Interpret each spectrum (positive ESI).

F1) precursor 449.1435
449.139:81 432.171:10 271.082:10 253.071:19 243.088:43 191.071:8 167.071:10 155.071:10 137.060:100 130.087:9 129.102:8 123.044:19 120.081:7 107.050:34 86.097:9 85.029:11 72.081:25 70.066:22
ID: By mass alone: 155.071 C8H11O3+, 130.087 C6H12NO2+, 123.044 C7H7O2+, 120.081 C8H10N+, 107.050 C7H7O+, 86.097 C5H12N+, 85.029 C4H5O2+, 72.081 C4H10N+, 70.066 C4H8N+. Possible markers: 70.066 (proline immonium). No confident formula. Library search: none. RT 1.6 min.

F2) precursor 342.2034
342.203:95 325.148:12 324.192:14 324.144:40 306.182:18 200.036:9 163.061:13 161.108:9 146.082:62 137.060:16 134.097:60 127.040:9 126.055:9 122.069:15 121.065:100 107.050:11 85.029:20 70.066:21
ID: Ranked ion formulas (unconfirmed): C16H28N3O5+ (63% of fragment height). The first would be C16H27N3O5 as [M+H]+. Under C16H28N3O5+: fragment formulas: 163.061 C6H11O5+, 161.108 C10H13N2+, 146.082 C6H12NO3+, 137.060 C8H9O2+, 134.097 C9H12N+, 127.040 C6H7O3+, 126.055 C6H8NO2+, 121.065 C8H9O+, 107.050 C7H7O+, 85.029 C4H5O2+, 70.066 C4H8N+. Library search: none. RT 1.3 min.

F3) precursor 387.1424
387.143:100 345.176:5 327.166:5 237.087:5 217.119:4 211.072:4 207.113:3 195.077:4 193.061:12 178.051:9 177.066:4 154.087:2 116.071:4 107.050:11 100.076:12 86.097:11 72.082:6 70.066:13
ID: By mass alone: 154.087 C8H12NO2+, 116.071 C5H10NO2+, 107.050 C7H7O+, 100.076 C5H10NO+, 86.097 C5H12N+, 72.082 C4H10N+, 70.066 C4H8N+. Possible markers: 86.097 (leucine or isoleucine immonium), 70.066 (proline immonium). No confident formula. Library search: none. RT 1.4 min.

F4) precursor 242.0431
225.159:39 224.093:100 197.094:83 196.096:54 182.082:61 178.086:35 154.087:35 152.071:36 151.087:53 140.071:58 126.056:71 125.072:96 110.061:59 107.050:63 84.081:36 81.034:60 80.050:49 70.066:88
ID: By mass alone: 125.072 C6H9N2O+, 107.050 C7H7O+, 84.081 C5H10N+, 81.034 C5H5O+, 80.050 C5H6N+, 70.066 C4H8N+. Possible markers: 84.081 (lysine or pipecolate immonium), 70.066 (proline immonium). No confident formula. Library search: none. RT 1.3 min.

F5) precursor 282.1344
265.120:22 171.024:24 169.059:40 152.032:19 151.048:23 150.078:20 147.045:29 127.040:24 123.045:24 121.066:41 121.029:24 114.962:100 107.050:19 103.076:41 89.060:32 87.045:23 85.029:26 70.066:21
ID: By mass alone: 150.078 C6H8N5+, 127.040 C6H7O3+, 123.045 C7H7O2+, 121.066 C8H9O+, 107.050 C7H7O+, 103.076 C5H11O2+, 89.060 C4H9O2+, 87.045 C4H7O2+, 85.029 C4H5O2+, 70.066 C4H8N+. Possible markers: 89.060 (polyethylene glycol unit), 70.066 (proline immonium). No confident formula. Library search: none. RT 1.4 min.

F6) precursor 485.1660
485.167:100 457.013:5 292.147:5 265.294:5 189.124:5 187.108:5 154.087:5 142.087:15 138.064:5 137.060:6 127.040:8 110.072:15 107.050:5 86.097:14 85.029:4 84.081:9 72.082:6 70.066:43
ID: By mass alone: 154.087 C8H12NO2+, 142.087 C7H12NO2+, 137.060 C8H9O2+, 127.040 C6H7O3+, 110.072 C5H8N3+, 107.050 C7H7O+, 86.097 C5H12N+, 85.029 C4H5O2+, 84.081 C5H10N+, 72.082 C4H10N+, 70.066 C4H8N+. Possible markers: 110.072 (histidine immonium), 86.097 (leucine or isoleucine immonium), 84.081 (lysine or pipecolate immonium). No confident formula. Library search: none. RT 1.6 min.

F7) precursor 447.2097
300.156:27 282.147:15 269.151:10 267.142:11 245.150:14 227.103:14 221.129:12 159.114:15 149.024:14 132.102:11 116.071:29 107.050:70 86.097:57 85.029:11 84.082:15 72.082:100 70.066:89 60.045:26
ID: By mass alone: 159.114 C7H15N2O2+, 149.024 C8H5O3+, 132.102 C6H14NO2+, 116.071 C5H10NO2+, 107.050 C7H7O+, 86.097 C5H12N+, 85.029 C4H5O2+, 84.082 C5H10N+, 72.082 C4H10N+, 70.066 C4H8N+, 60.045 C2H6NO+. Possible markers: 86.097 (leucine or isoleucine immonium), 84.082 (lysine or pipecolate immonium), 70.066 (proline immonium). Ranked ion formulas (unconfirmed): C18H31N4O9+ (87% of fragment height). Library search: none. RT 1.6 min.

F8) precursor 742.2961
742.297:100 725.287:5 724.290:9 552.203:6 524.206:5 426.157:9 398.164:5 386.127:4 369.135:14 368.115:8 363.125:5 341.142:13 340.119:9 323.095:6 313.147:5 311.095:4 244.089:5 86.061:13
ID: By mass alone: 86.061 C4H8NO+. No confident formula. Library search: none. RT 1.5 min.

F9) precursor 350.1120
350.112:100[C14H21KN3O5+ (precursor)] 332.132:4 315.157:4 309.094:4 307.168:5 306.164:21 279.135:10[C14H19N2O4+ (loss of H2KNO)] 267.135:9[C13H19N2O4+ (loss of CH2KNO)] 247.090:6 227.103:7 169.098:7[C8H13N2O2+] 142.052:5 141.102:5[C7H13N2O+] 141.049:60 126.025:5 116.071:6[C5H10NO2+] 107.050:28[C7H7O+] 70.066:44[C4H8N+]
ID: Likely formula C14H21N3O5 ([M+K]+, ion C14H21KN3O5+). Class: Polypeptides. Another ion of the same compound would help confirm this. (p = 0.90). RT 1.5 min.

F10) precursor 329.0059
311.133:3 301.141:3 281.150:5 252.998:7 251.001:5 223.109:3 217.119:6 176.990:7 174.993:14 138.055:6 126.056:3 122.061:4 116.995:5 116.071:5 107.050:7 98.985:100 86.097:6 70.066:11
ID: By mass alone: 107.050 C7H7O+, 86.097 C5H12N+, 70.066 C4H8N+. No confident formula. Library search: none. RT 1.5 min.

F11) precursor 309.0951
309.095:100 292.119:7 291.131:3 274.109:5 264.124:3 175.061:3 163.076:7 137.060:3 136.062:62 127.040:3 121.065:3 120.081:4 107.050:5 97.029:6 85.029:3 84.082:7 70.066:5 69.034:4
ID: By mass alone: 136.062 C5H6N5+, 121.065 C8H9O+, 120.081 C8H10N+, 107.050 C7H7O+, 97.029 C5H5O2+, 85.029 C4H5O2+, 84.082 C5H10N+. Possible markers: 136.062 (protonated adenine). Ranked ion formulas (unconfirmed): C11H13N6O5+ (68% of fragment height). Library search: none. RT 1.5 min.

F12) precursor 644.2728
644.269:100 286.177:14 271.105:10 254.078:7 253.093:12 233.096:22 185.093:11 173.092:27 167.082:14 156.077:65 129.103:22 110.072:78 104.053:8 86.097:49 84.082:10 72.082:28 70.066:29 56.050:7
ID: By mass alone: 156.077 C6H10N3O2+, 129.103 C6H13N2O+, 110.072 C5H8N3+, 86.097 C5H12N+, 84.082 C5H10N+, 72.082 C4H10N+, 70.066 C4H8N+. Possible markers: 110.072 (histidine immonium), 86.097 (leucine or isoleucine immonium), 70.066 (proline immonium). No confident formula. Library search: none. RT 1.4 min.

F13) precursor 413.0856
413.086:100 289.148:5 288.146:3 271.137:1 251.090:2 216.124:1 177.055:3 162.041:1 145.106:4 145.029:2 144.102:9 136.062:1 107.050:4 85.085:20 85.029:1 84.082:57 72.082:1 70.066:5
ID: By mass alone: 144.102 C7H14NO2+, 107.050 C7H7O+, 84.082 C5H10N+, 70.066 C4H8N+. Possible markers: 84.082 (lysine or pipecolate immonium). No confident formula. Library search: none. RT 1.4 min.

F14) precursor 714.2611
714.262:100[C28H45KN5O14+ (precursor)] 542.178:2[C21H33KN3O11+] 528.280:3[C21H42N3O12+] 510.267:2[C21H40N3O11+] 440.382:1 413.129:3[C11H26KN4O10+] 382.932:1 368.141:1[C23H18N3O2+] 260.047:2 233.150:2[C10H21N2O4+] 187.061:2 154.963:1 129.103:2[C6H13N2O+] 107.050:2[C7H7O+] 86.097:1[C5H12N+] 85.029:1[C4H5O2+] 72.082:4[C4H10N+] 70.066:7[C4H8N+]
ID: Tentative composition C28H45KN5O14+. Another ion of the same compound would help confirm this. (p = 0.67). RT 1.5 min.

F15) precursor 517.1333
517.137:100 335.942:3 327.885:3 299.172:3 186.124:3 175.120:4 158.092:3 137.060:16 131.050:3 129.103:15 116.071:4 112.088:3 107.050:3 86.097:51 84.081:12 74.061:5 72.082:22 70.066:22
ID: By mass alone: 129.103 C6H13N2O+, 116.071 C5H10NO2+, 112.088 C5H10N3+, 107.050 C7H7O+, 86.097 C5H12N+, 84.081 C5H10N+, 74.061 C3H8NO+, 72.082 C4H10N+, 70.066 C4H8N+. Possible markers: 86.097 (leucine or isoleucine immonium), 84.081 (lysine or pipecolate immonium), 70.066 (proline immonium). Ranked ion formulas (unconfirmed): C19H26N4O11P+ (80% of fragment height). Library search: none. RT 1.4 min.

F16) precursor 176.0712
176.071:100[C10H10NO2+ (precursor)] 161.048:14[C9H7NO2+•] 159.092:11 158.082:12 149.108:11 149.071:8 149.060:11[C9H9O2+ (loss of HCN)] 149.024:8 148.076:15[C9H10NO+ (loss of CO)] 145.029:7[C9H5O2+ (loss of CH5N)] 134.082:12 134.061:9[C8H8NO+ (loss of C2H2O)] 130.066:7[C9H8N+ (loss of CH2O2)] 116.071:8 81.034:10[C5H5O+ (loss of C5H5NO)] 80.050:10[C5H6N+ (loss of C5H4O2)] 74.061:7 60.045:11[C2H6NO+]
ID: Likely formula C10H9NO2 ([M+H]+, ion C10H10NO2+). (p = 0.79). RT 1.3 min.

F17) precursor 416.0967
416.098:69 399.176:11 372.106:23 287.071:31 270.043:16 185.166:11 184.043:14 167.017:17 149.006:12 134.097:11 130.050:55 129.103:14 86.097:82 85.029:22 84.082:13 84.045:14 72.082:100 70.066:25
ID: By mass alone: 134.097 C9H12N+, 130.050 C5H8NO3+, 129.103 C6H13N2O+, 86.097 C5H12N+, 85.029 C4H5O2+, 84.082 C5H10N+, 84.045 C4H6NO+, 70.066 C4H8N+. Possible markers: 86.097 (leucine or isoleucine immonium), 70.066 (proline immonium). No confident formula. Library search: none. RT 1.6 min.

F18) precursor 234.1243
234.125:100[C12H16N3O2+ (precursor)] 217.098:6[C12H13N2O2+ (loss of NH3)] 216.161:3 216.087:2 201.056:6 189.103:3[C11H13N2O+ (loss of CH3NO)] 176.071:6[C10H10NO2+ (loss of C2H6N2)] 173.060:6[C11H9O2+ (loss of CH7N3)] 150.056:12[C8H8NO2+ (loss of C4H8N2)] 145.065:2[C10H9O+ (loss of C2H7N3O)] 132.082:3[C9H10N+] 107.050:3[C7H7O+] 97.077:7[C5H9N2+] 85.077:5[C4H9N2+] 83.061:4[C4H7N2+] 71.061:2[C3H7N2+] 70.066:9[C4H8N+] 59.061:2[C2H7N2+]
ID: Tentative composition C12H16N3O2+. (p = 0.79). RT 1.3 min.

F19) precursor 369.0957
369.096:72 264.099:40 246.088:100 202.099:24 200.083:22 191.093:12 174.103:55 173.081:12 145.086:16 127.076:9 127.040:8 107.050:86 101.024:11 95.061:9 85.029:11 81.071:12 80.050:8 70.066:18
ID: By mass alone: 174.103 C10H12N3+, 145.086 C7H13O3+, 127.076 C7H11O2+, 127.040 C6H7O3+, 107.050 C7H7O+, 101.024 C4H5O3+, 95.061 C5H7N2+, 85.029 C4H5O2+, 80.050 C5H6N+, 70.066 C4H8N+. Possible markers: 70.066 (proline immonium). No confident formula. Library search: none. RT 1.5 min.

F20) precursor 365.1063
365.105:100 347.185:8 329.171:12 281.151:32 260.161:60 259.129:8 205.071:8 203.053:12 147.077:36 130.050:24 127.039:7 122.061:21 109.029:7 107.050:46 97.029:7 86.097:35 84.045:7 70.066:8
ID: Precursor loses C6H10O5 to 203.053. By mass alone: 147.077 C5H11N2O3+, 130.050 C5H8NO3+, 127.039 C6H7O3+, 122.061 C7H8NO+, 109.029 C6H5O2+, 107.050 C7H7O+, 97.029 C5H5O2+, 86.097 C5H12N+, 84.045 C4H6NO+. Possible markers: 86.097 (leucine or isoleucine immonium). No confident formula. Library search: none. RT 1.6 min.

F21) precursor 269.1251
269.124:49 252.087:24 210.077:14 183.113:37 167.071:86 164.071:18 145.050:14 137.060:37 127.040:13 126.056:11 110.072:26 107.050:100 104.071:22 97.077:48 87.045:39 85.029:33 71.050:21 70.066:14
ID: Ranked ion formulas (unconfirmed): C11H17N4O4+ (89% of fragment height). The first would be C11H16N4O4 as [M+H]+. Under C11H17N4O4+: assigned ions: 210.077 C10H12NO4+, 183.113 C9H15N2O2+, 167.071 C9H11O3+, 164.071 C9H10NO2+, 145.050 C6H9O4+, 137.060 C8H9O2+, 127.040 C6H7O3+, 126.056 C6H8NO2+, 110.072 C5H8N3+, 107.050 C7H7O+, 104.071 C4H10NO2+, 97.077 C5H9N2+, 87.045 C4H7O2+, 85.029 C4H5O2+, 71.050 C4H7O+, 70.066 C4H8N+. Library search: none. RT 1.3 min.

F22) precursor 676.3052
676.306:77[C28H46N5O14+ (precursor)] 491.237:10 357.167:9 329.172:11 320.146:39[C12H22N3O7+] 191.103:45[C7H15N2O4+] 186.077:15[C8H12NO4+] 173.093:17[C7H13N2O3+] 168.066:25[C8H10NO3+] 144.102:39[C7H14NO2+] 144.066:18[C6H10NO3+] 139.059:8 138.055:100[C7H8NO2+] 128.071:74[C6H10NO2+] 126.056:16[C6H8NO2+] 84.045:8[C4H6NO+] 82.066:8[C5H8N+] 72.082:16[C4H10N+]
ID: Likely formula C28H45N5O14 ([M+H]+, ion C28H46N5O14+). (p = 0.71). RT 1.5 min.
Possible structures for C28H45N5O14 [M+H]+ (probability): CC(=O)NC1C2OCC(O2)C(O)C1OC(C)C(=O)NC(C(=O)NC(CCC(=O)NC(CCCC(N)C(=O)O)C(=O)O)C(=O)O)C(C)C (in silico) (12%); none of these (88%)

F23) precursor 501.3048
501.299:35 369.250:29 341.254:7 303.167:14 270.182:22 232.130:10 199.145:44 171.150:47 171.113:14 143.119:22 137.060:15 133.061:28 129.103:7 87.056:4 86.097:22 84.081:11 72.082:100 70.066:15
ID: By mass alone: 171.150 C9H19N2O+, 171.113 C8H15N2O2+, 143.119 C7H15N2O+, 129.103 C6H13N2O+, 86.097 C5H12N+, 84.081 C5H10N+, 72.082 C4H10N+, 70.066 C4H8N+. Possible markers: 86.097 (leucine or isoleucine immonium). No confident formula. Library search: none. RT 1.5 min.

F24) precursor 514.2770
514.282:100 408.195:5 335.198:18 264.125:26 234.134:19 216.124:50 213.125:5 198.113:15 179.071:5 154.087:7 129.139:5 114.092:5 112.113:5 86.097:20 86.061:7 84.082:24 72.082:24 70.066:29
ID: By mass alone: 154.087 C8H12NO2+, 129.139 C7H17N2+, 114.092 C6H12NO+, 112.113 C7H14N+, 86.097 C5H12N+, 86.061 C4H8NO+, 72.082 C4H10N+. Possible markers: 86.097 (leucine or isoleucine immonium). No confident formula. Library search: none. RT 1.6 min.

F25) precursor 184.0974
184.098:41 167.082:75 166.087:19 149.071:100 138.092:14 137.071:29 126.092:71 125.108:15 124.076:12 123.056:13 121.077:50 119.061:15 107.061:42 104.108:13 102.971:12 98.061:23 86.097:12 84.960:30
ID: The ion is C9H14NO3+. A better scan would help confirm this. Some main peaks are unassigned, so the spectrum may be mixed. RT 1.4 min.

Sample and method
Organism or sample type: Cyrtopodium glutiniferum
Acquired on: Q Exactive Plus
Preparation in this study: Orchid extracts analysed on a Q Exactive Plus mass spectrometer.
Data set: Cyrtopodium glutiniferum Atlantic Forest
